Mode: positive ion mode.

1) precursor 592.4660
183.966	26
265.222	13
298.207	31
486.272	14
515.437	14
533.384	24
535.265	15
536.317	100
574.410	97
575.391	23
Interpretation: The ion is C32H67NO6P+. A better scan would help confirm this. Retention 31.6 min.

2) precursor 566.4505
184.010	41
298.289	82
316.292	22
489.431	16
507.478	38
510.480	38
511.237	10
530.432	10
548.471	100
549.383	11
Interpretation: Ion formula probably C30H65NO6P+. A better scan would help confirm this. Retention 31.6 min.

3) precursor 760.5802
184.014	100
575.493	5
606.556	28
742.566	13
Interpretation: Ion formula probably C42H83NO8P+. Retention 29.8 min.
Peak formulas, by exact mass: m/z 742.566 C42H81NO7P+ (loss of H2O); m/z 606.556 C35H77NO4P+; m/z 184.014 C7H7NO3P+

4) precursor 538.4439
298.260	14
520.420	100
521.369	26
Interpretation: Ion formula probably C32H60NO5+. A better scan would help confirm this. Much of the strong signal is not assigned to this ion. Retention 29.9 min.

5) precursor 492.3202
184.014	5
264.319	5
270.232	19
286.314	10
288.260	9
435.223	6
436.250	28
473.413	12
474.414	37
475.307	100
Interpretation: Ion formula probably C28H47NO4P+. Another ion of the same compound would help confirm this. Retention 31.1 min.

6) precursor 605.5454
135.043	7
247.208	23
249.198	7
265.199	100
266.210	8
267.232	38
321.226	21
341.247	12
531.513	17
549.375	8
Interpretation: The ion is C39H73O4+. A better scan would help confirm this. Retention 29.4 min.

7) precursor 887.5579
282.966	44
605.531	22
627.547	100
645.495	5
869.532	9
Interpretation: Ion C47H84O13P+, likely [M+H]+ of C47H83O13P; structure open. A better scan would help confirm this. Retention 31.0 min.
Peak formulas, by exact mass: m/z 282.966 C3H8O13P+

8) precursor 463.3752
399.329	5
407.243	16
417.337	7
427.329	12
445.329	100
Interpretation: Ion formula probably C29H51O4+. A better scan would help confirm this. Much of the strong signal is not assigned to this ion. Retention 31.3 min.

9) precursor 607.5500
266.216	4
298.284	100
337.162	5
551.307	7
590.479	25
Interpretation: Ion formula probably C39H73O4+. Retention 30.1 min.

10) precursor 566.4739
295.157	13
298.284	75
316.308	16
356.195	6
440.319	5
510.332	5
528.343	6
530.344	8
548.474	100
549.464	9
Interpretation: Ion formula probably C34H64NO5+. Retention 30.6 min.

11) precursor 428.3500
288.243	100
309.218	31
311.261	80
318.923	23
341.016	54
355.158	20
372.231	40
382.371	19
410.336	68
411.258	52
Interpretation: Ion formula probably C28H46NO2+. A better scan would help confirm this. Retention 30.0 min.

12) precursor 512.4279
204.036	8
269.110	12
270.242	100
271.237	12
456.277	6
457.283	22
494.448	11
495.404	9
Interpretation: Ion formula probably C30H58NO5+. Retention 30.8 min.
Peak formulas, by exact mass: m/z 495.404 C30H55O5+ (loss of NH3); m/z 270.242 C16H32NO2+
Chance of each structure for C30H57NO5 [M+H]+: 5-dodecoxy-5-oxo-2-(tridecanoylamino)pentanoic acid, CCCCCCCCCCCCOC(=O)CCC(NC(=O)CCCCCCCCCCCC)C(=O)O, p=11%; not listed, p=89%

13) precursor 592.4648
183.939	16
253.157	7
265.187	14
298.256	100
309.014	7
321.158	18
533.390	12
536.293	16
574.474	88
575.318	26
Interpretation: The ion is C32H67NO6P+. A better scan would help confirm this. Retention 30.6 min.

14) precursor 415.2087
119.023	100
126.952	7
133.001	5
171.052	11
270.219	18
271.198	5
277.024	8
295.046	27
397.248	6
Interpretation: Ion formula probably C24H31O6+. A better scan would help confirm this. Much of the strong signal is not assigned to this ion. Retention 29.6 min.

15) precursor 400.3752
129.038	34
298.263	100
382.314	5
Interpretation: Ion formula probably C24H50NO3+. A better scan would help confirm this. Much of the strong signal is not assigned to this ion. Retention 29.1 min.

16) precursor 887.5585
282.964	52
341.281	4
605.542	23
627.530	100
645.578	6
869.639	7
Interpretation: Ion C47H84O13P+, likely [M+H]+ of C47H83O13P; structure open. Retention 29.9 min.
Peak formulas, by exact mass: m/z 341.281 C24H37O+

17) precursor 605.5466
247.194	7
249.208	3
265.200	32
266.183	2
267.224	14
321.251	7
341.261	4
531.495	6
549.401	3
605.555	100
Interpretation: The ion is C39H73O4+. A better scan would help confirm this. Retention 31.5 min.

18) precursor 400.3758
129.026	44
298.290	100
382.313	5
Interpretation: Ion formula probably C24H50NO3+. Much of the strong signal is not assigned to this ion. Retention 30.2 min.

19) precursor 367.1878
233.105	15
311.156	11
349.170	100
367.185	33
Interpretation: Ion formula probably C23H27O4+. A better scan would help confirm this. Much of the strong signal is not assigned to this ion. Retention 31.2 min.

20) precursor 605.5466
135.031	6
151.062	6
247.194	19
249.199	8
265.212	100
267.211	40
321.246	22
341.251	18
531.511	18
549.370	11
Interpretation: The ion is C39H73O4+. A better scan would help confirm this. Retention 30.4 min.

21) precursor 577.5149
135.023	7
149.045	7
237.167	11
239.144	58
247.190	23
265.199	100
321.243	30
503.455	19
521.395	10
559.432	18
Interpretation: The ion is C37H69O4+. A better scan would help confirm this. Retention 30.9 min.

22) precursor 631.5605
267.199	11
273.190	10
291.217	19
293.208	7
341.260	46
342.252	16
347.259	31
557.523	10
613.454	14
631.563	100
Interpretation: The ion is C41H75O4+. A better scan would help confirm this. Retention 29.3 min.

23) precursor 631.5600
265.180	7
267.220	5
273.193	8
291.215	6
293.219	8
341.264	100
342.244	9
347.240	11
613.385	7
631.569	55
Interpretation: Ion C41H75O4+, likely [M+H-H2O]+ of C41H76O5; structure open. Class: Glycerolipids. A better scan would help confirm this. Retention 30.4 min.
Peak formulas, by exact mass: m/z 631.569 C41H75O4+ precursor; m/z 341.264 C20H37O4+; m/z 265.180 C16H25O3+

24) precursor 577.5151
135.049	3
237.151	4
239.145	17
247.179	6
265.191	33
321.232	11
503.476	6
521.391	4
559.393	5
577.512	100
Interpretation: Ion formula probably C37H69O4+. A better scan would help confirm this. Retention 29.8 min.

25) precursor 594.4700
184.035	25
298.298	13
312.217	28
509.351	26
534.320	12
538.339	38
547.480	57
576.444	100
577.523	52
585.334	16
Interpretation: Ion formula probably C35H64NO6+. A better scan would help confirm this. Retention 30.9 min.

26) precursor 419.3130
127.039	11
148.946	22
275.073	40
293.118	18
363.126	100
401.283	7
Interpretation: Ion formula probably C26H43O4+. A better scan would help confirm this. Much of the strong signal is not assigned to this ion. Retention 30.4 min.

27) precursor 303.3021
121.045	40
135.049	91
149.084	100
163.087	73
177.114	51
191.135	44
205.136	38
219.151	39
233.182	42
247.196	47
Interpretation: Ion formula probably C22H39+. A better scan would help confirm this. Much of the strong signal is not assigned to this ion. Retention 29.1 min.

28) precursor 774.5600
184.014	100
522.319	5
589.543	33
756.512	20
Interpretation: Tentatively the lipid PS O-36:2 (C42H80NO9P, [M+H]+). Retention 29.6 min.
Peak formulas, by exact mass: m/z 522.319 C25H49NO8P+; m/z 184.014 C7H7NO3P+

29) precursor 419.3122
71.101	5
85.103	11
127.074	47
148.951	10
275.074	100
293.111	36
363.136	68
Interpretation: The ion is C26H43O4+. A better scan would help confirm this. Much of the strong signal is not assigned to this ion. Retention 29.3 min.

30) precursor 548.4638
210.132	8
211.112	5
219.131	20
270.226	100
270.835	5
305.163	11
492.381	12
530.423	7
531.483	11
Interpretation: Ion formula probably C34H62NO4+. A better scan would help confirm this. Retention 30.4 min.

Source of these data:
Organism or sample type: Homo sapiens
Acquired on: LTQ Orbitrap Velos
Study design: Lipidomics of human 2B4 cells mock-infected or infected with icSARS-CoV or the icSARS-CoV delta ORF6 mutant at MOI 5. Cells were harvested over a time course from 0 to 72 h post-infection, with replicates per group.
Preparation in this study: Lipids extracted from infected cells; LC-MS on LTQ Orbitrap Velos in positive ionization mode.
Time: 72 h post-infection
Method: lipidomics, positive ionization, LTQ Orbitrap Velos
Material: cells
Treatment: icSARS-CoV delta ORF6 mutant infection
Dose: MOI 5
Strain: 2B4
Data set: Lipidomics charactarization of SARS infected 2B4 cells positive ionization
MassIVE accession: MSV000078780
